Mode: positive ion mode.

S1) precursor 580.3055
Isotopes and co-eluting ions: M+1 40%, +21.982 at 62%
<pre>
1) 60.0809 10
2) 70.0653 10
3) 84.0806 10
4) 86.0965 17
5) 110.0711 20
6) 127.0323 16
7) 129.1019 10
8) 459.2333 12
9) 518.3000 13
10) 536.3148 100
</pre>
Losses from the precursor: CO2 to 536.3148. Low-mass fragments fit 110.0711 C5H8N3+, 86.0965 C5H12N+, 84.0806 C5H10N+, 70.0653 C4H8N+, 60.0809 C3H10N+. Formula candidates: C29H46N3O7S+ 0.48. Observed at 7.9 min. CE 32.

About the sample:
Organism or sample type: Homo sapiens
Acquired on: Thermo Q Exactive HF-X Orbitrap
Sample metadata: clinical group: normal semen quality; material: seminal plasma; birth outcome: Live birth; seminal quality: NSQ; chromatography: Reversed phase; Acquity UPLC HSS T3 C18 (100 x 2.1mm, 1.8um)
Project: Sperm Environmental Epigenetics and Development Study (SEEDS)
